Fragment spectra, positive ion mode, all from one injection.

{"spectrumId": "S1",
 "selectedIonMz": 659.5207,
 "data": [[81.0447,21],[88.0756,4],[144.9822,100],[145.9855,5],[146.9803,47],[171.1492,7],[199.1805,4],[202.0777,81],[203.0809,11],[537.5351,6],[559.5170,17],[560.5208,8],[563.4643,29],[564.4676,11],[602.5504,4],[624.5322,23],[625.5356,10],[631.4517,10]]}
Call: Low-mass fragments fit 171.1492 C9H19N2O+, 81.0447 C4H5N2+.

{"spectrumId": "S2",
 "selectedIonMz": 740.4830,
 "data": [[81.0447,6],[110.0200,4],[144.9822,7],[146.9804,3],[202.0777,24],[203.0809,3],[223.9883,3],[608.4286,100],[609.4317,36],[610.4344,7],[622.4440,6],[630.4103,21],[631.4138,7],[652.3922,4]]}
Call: Tentative composition C38H72NNaO9P+. This ion alone may not settle the call. (p = 0.88).
Peak formulas, by exact mass: m/z 630.4103 C31H62NNaO8P+

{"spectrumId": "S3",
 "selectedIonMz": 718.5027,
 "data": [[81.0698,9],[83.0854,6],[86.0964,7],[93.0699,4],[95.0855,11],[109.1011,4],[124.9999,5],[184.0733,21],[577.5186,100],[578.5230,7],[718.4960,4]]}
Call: Likely formula C38H74NO10P ([M+H-H2O]+, ion C38H73NO9P+). Likely class: Glycerophospholipids. (p = 0.89).
Peak formulas, by exact mass: m/z 81.0698 C6H9+; m/z 83.0854 C6H11+; m/z 86.0964 C5H12N+; m/z 95.0855 C7H11+; m/z 124.9999 C2H6O4P+; m/z 184.0733 C5H15NO4P+; m/z 577.5186 C37H69O4+; m/z 718.4960 C38H73NO9P+ (precursor)

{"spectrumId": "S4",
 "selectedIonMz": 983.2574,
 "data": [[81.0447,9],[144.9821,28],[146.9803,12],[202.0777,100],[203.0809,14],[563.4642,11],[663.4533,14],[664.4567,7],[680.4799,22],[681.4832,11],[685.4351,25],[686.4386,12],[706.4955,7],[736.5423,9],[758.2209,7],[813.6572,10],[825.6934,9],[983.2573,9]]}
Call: Likely siloxane background ion. This scan alone may not settle the call. (p = 0.93).

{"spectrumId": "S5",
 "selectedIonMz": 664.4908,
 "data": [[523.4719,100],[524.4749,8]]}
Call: Ion formula C35H71NO8P+; adduct and structure open. Likely class: Glycerophospholipids. (p = 1.00).
Peak formulas, by exact mass: m/z 523.4719 C33H63O4+
